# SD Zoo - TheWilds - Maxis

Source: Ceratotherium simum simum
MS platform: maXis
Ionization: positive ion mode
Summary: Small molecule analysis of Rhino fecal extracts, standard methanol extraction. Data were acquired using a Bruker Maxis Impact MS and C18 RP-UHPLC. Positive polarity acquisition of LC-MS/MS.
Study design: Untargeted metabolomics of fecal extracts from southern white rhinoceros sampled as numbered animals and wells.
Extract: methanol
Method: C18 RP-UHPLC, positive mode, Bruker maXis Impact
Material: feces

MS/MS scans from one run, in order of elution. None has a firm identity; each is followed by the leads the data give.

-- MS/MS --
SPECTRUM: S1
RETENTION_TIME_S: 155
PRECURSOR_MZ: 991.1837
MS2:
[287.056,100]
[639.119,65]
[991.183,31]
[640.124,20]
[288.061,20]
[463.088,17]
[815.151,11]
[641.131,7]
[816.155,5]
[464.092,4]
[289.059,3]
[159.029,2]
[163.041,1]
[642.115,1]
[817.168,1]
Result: C39H43O30+; most likely C39H42O30 as [M+H]+. No structure assigned.

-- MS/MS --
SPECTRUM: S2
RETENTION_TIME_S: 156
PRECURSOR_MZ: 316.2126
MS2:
[102.092,100] "C5H12NO+"
[123.117,33] "C9H15+"
[316.210,20]
[81.071,11] "C6H9+"
[128.108,10] "C7H14NO+"
[115.040,10] "C5H7O3+"
[163.040,7] "C9H7O3+"
[314.201,5]
[103.098,5]
[165.022,4]
[177.058,4]
[145.029,4] "C9H5O2+"
[194.118,3]
[137.059,3]
[254.138,3]
[177.011,3]
[98.979,3]
[124.121,3]
[137.095,3]
Result: C16H30NO5+; most likely C16H29NO5 as [M+H]+. No structure assigned. Class: Fatty Acyls.
Possible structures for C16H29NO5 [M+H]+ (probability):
COC(=O)CCC(=O)OCCN1C(C)(C)CC(O)CC1(C)C (11%)
CC1(C)CC(OC(=O)CCCC(=O)O)CC(C)(C)N1CCO (in silico) (3%)
COC(=O)CCC(=O)OC1CC(C)(C)N(CCO)C(C)(C)C1 (in silico) (3%)
not listed (83%)

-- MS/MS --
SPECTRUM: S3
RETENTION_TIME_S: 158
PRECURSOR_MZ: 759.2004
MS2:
[303.051,100] "C15H11O7+"
[465.107,20] "C21H21O12+"
[163.039,17] "C9H7O3+"
[304.054,13]
[466.108,9]
[411.203,6] "C21H31O8+"
[377.082,5] "C25H13O4+"
[177.054,5]
[97.029,4] "C5H5O2+"
[303.015,4]
[233.026,4]
[541.150,4]
[163.114,3]
[457.128,3]
[127.040,3]
[490.954,3]
[367.090,3]
[409.068,3]
[325.088,3]
Result: Tentatively O=c1c(OC2OC(CO)C(O)C(O)C2OC2OCC(O)C(O)C2O)c(-c2ccc(O)c(O)c2)oc2cc(OC3OC(CO)C(O)C(O)C3O)cc(O)c12 or a related isomer (C32H38O21, [M+H]+). Class: Flavonoids.
Possible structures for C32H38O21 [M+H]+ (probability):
O=c1c(OC2OC(CO)C(O)C(O)C2OC2OCC(O)C(OC3OC(CO)C(O)C(O)C3O)C2O)c(-c2ccc(O)c(O)c2)oc2cc(O)cc(O)c12 (7%)
O=c1c(OC2OC(CO)C(O)C(O)C2OC2OCC(O)C(O)C2O)c(-c2ccc(O)c(O)c2)oc2cc(OC3OC(CO)C(O)C(O)C3O)cc(O)c12 (4%)
not listed (89%)

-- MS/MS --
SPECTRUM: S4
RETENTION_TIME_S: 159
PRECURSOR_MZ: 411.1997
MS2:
[411.200,100] "precursor"
[203.053,34] "C6H12NaO6+"
[177.055,17] "C10H9O3+"
[353.159,13] "C16H26NaO7+ (C3H6O lost)"
[163.040,7] "C9H7O3+"
[147.046,6]
[162.024,5]
[175.041,5] "C10H7O3+"
[230.144,5]
[409.155,5]
[145.026,4] "C7H6NaO2+"
[231.135,4]
[251.092,4]
[309.178,4]
[251.129,4] "C14H19O4+"
[191.025,4]
[212.130,4]
[394.206,4]
[121.067,3]
[185.098,3]
[136.061,3]
[190.122,3]
[160.084,3]
[152.069,3]
[117.033,3] "C8H5O+"
[370.175,3]
[294.087,3]
Result: Best ion formula, uncertain: C19H32NaO8+.
Possible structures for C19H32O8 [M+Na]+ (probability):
Dihydroroseoside, CC(C=CC1(O)C(C)CC(=O)CC1(C)C)OC1OC(CO)C(O)C(O)C1O (15%)
Rehmaionoside C, CC(=O)C=CC1(O)C(C)(C)CCCC1(C)OC1OC(CO)C(O)C(O)C1O (6%)
not listed (79%)

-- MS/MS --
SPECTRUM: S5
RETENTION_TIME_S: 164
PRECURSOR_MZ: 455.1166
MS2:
[455.117,100] "precursor"
[329.084,42]
[395.097,16] "C16H20NaO10+ (C2H4O2 lost)"
[393.119,16] "C17H22NaO9+ (CH2O3 lost)"
[149.021,14] "C6H6NaO3+"
[311.073,10]
[267.087,9] "C13H15O6+"
[185.043,9] "C6H10NaO5+"
[330.088,7]
[353.086,4] "C14H18NaO9+"
[453.134,4]
[394.119,4]
[269.064,3] "C10H14NaO7+"
[326.195,3]
[127.039,3] "C6H7O3+"
[177.055,3] "C10H9O3+"
[396.098,3]
[237.029,2]
[453.215,2]
[209.076,2]
[85.029,2] "C4H5O2+"
[303.062,2]
[255.125,2] "C13H19O5+"
[149.100,2]
[161.060,2]
[182.997,2]
[91.055,2]
[148.015,2]
[158.030,1]
[167.038,1]
[178.090,1]
[437.112,1]
[163.041,1]
[201.010,1]
[187.082,1]
[292.126,1]
Result: Tentatively Licoagroside B, Cc1occc(=O)c1OC1OC(COC(=O)CC(C)(O)CC(=O)O)C(O)C(O)C1O or a related isomer (C18H24O12, [M+Na]+). Class: Saccharolipids.
Possible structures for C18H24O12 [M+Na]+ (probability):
Licoagroside B, Cc1occc(=O)c1OC1OC(COC(=O)CC(C)(O)CC(=O)O)C(O)C(O)C1O (70%)
not listed (30%)

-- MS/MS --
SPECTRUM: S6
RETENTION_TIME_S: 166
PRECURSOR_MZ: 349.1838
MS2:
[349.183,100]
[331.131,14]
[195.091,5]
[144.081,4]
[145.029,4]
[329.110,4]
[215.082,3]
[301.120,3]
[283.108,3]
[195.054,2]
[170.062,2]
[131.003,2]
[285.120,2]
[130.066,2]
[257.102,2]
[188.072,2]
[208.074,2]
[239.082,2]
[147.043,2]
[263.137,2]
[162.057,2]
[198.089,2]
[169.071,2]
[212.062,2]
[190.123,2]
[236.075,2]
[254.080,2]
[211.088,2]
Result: Low-mass fragments fit 144.081 C10H10N+, 130.066 C9H8N+. Often a marker: 130.066 (indole methylene); isomers are possible. No formula scored well. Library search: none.

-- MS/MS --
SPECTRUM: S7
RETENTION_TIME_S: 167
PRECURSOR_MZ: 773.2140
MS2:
[303.051,100] "C15H11O7+"
[465.103,29] "C21H21O12+"
[304.054,16]
[466.108,10]
[315.050,8] "C16H11O7+"
[316.055,3]
[305.056,3]
[85.031,2]
[467.107,2]
[129.056,2]
[627.159,1]
[287.061,1]
[163.037,1]
[477.107,1]
[145.051,1]
[181.048,1]
[147.067,1]
Result: Tentatively CC1OC(OCC2OC(Oc3cc(O)c4c(=O)c(OC5OC(CO)C(O)C(O)C5O)c(-c5ccc(O)c(O)c5)oc4c3)C(O)C(O)C2O)C(O)C(O)C1O or a related isomer (C33H40O21, [M+H]+). Class: Flavonoids.

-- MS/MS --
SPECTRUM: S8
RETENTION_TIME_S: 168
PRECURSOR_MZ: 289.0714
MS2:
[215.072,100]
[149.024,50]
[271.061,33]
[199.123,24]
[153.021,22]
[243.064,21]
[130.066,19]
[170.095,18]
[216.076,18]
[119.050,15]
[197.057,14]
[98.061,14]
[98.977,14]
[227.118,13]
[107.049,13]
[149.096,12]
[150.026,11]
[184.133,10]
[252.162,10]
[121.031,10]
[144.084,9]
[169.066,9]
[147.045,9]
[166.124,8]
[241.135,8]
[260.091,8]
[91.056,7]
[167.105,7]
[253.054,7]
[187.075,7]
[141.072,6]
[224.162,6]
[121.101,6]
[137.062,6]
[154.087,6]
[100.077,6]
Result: Ion formula C15H13O6+; adduct and structure open. This scan alone may not settle the call.

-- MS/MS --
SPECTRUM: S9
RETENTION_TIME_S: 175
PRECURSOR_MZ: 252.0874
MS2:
[120.082,100] "C8H10N+"
[146.061,31] "C9H8NO+"
[103.055,13] "C8H7+"
[118.066,10] "C8H8N+"
[188.072,8] "C11H10NO2+ (CH2O2 + H2O lost)"
[121.085,7]
[128.051,6] "C9H6N+"
[120.045,4] "C7H6NO+"
[206.081,4]
[147.065,3]
[93.070,3]
[91.055,2]
[92.050,2]
[104.057,2]
[119.071,2]
[98.977,1]
[87.006,1]
[208.172,1]
[192.067,1]
Result: [M+H]+ of C12H13NO5; best candidate, uncertain: n-carboxyacetyl-d-phenylalanine, O=C(O)CC(=O)NC(Cc1ccccc1)C(=O)O.
Possible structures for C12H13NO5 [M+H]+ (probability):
n-carboxyacetyl-d-phenylalanine, O=C(O)CC(=O)NC(Cc1ccccc1)C(=O)O (52%)
not listed (48%)

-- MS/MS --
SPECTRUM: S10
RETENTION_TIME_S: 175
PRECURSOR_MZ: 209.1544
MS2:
[131.087,100] "C10H11+ (C3H10O2 lost)"
[79.056,47] "C6H7+"
[105.071,44] "C8H9+"
[93.071,44] "C7H9+"
[149.097,43] "C10H13O+ (C3H8O lost)"
[91.056,40] "C7H7+"
[107.087,38] "C8H11+"
[133.103,32] "C10H13+ (C3H8O2 lost)"
[109.067,29]
[121.066,26] "C8H9O+ (C5H12O lost)"
[95.050,24] "C6H7O+"
[145.103,24] "C11H13+ (C2H8O2 lost)"
[121.101,22]
[116.063,16]
[129.070,13] "C10H9+ (C3H12O2 lost)"
[117.071,12]
[95.088,12]
[119.086,12] "C9H11+ (C4H10O2 lost)"
[81.071,11] "C6H9+"
[115.055,11]
[123.079,11]
[97.065,10] "C6H9O+"
[163.112,10] "C11H15O+ (C2H6O lost)"
[125.096,9] "C8H13O+ (C5H8O lost)"
[107.050,9] "C7H7O+"
[139.076,9] "C8H11O2+ (C5H10 lost)"
[135.080,9]
[103.057,8]
[147.081,7] "C10H11O+ (C3H10O lost)"
[109.103,7]
[83.050,7] "C5H7O+"
[130.078,7]
[151.115,6]
[92.060,6]
[132.090,6]
[149.133,5] "C11H17+ (C2H4O2 lost)"
Result: C13H21O2+; most likely C13H20O2 as [M+H]+. No structure assigned.

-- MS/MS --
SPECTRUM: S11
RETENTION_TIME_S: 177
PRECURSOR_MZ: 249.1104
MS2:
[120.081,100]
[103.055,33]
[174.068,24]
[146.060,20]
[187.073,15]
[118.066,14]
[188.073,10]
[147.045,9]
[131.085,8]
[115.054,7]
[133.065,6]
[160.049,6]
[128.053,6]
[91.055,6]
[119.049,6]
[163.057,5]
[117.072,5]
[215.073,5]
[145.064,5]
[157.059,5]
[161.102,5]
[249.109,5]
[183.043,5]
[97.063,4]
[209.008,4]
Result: Low-mass fragments fit 120.081 C8H10N+, 118.066 C8H8N+, 91.055 C7H7+. Often a marker: 120.081 (phenylalanine immonium); isomers are possible. No formula scored well. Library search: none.

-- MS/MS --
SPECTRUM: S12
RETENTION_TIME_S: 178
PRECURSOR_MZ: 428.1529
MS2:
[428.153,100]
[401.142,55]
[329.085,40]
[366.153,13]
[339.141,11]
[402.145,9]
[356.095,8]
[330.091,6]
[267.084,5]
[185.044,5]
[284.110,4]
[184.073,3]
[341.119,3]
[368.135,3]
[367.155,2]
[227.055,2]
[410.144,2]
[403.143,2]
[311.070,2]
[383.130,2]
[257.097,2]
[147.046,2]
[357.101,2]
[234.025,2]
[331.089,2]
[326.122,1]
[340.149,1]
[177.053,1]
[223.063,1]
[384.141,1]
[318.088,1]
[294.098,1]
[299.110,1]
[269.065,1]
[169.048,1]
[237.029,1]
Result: Ion formula C17H27NNaO10+; adduct and structure open. Another ion of the same compound would help confirm this.

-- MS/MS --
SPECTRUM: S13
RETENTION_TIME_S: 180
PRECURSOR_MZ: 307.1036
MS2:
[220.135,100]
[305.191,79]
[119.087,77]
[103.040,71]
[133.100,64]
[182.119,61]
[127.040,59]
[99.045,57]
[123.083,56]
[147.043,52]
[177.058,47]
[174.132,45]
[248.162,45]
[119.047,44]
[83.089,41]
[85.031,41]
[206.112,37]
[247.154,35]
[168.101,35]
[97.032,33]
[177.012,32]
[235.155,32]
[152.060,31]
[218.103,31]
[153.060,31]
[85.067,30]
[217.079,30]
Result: Best ion formula, uncertain: C12H19O9+. Much of the strong signal is not assigned to this ion.

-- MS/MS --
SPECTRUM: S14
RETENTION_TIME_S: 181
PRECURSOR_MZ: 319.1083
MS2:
[304.085,100] "C18H12N2O3+•"
[319.108,81] "precursor"
[305.090,19]
[276.091,5]
[303.076,5]
[247.087,4]
[317.157,4]
[248.094,3]
[275.083,2]
[306.083,1]
[145.029,1]
Result: Best ion formula, uncertain: C19H15N2O3+.

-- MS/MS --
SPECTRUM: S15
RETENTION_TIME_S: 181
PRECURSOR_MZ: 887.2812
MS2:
[287.056,100] "C15H11O6+"
[433.113,46] "C21H21O10+"
[288.059,16]
[434.117,10]
[129.055,5] "C6H9O3+"
[595.165,5]
[147.066,4]
[85.029,3]
[435.119,2]
[289.062,2]
[239.091,1]
[596.171,1]
[449.111,1]
[303.052,1]
Result: Tentatively Astrasikokioside I, CC1OC(OCC2OC(Oc3c(-c4ccc(O)cc4)oc4cc(OC5OC(C)C(O)C(O)C5O)cc(O)c4c3=O)C(OC3OC(C)C(O)C(O)C3O)C(O)C2O)C(O)C(O)C1O or a related isomer (C39H50O23, [M+H]+). Class: Flavonoids.
Possible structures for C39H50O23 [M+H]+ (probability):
Astrasikokioside I, CC1OC(OCC2OC(Oc3c(-c4ccc(O)cc4)oc4cc(OC5OC(C)C(O)C(O)C5O)cc(O)c4c3=O)C(OC3OC(C)C(O)C(O)C3O)C(O)C2O)C(O)C(O)C1O (18%)
Kaempferol 3-isorhamninoside-7-rhamnoside, CC1OC(Oc2cc(O)c3c(=O)c(OC4OC(COC5OC(C)C(OC6OC(C)C(O)C(O)C6O)C(O)C5O)C(O)C(O)C4O)c(-c4ccc(O)cc4)oc3c2)C(O)C(O)C1O (7%)
CC1OC(Oc2cc(O)c3c(=O)c(OC4OC(COC5OC(C)C(O)C(O)C5OC5OC(C)C(O)C(O)C5O)C(O)C(O)C4O)c(-c4ccc(O)cc4)oc3c2)C(O)C(O)C1O (5%)
not listed (70%)

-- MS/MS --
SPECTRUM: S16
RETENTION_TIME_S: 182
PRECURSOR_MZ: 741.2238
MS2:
[287.056,100] "C15H11O6+"
[433.113,20]
[288.059,17]
[434.118,5]
[289.062,3]
[129.056,2]
[85.029,2]
Result: Tentatively CC1OC(Oc2c(-c3ccc(O)cc3)oc3cc(OC4OC(CO)C(O)C(O)C4OC4OC(C)C(O)C(O)C4O)cc(O)c3c2=O)C(O)C(O)C1O or a related isomer (C33H40O19, [M+H]+). Class: Flavonoids.
Possible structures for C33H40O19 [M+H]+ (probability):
CC1OC(Oc2cc(O)c3c(=O)c(OC4OC(C)C(O)C(O)C4OC4OC(CO)C(O)C(O)C4O)c(-c4ccc(O)cc4)oc3c2)C(O)C(O)C1O (13%)
CC1OC(Oc2cc(O)c3c(=O)c(OC4OC(C)C(OC5OC(CO)C(O)C(O)C5O)C(O)C4O)c(-c4ccc(O)cc4)oc3c2)C(O)C(O)C1O (13%)
Kaempferol-3-Glucoside-2''-Rhamnoside-7-Rhamnoside, CC1OC(Oc2cc(O)c3c(=O)c(OC4OC(CO)C(O)C(O)C4OC4OC(C)C(O)C(O)C4O)c(-c4ccc(O)cc4)oc3c2)C(O)C(O)C1O (8%)
CC1OC(Oc2c(-c3ccc(O)cc3)oc3cc(OC4OC(CO)C(O)C(O)C4OC4OC(C)C(O)C(O)C4O)cc(O)c3c2=O)C(O)C(O)C1O (8%)
not listed (58%)
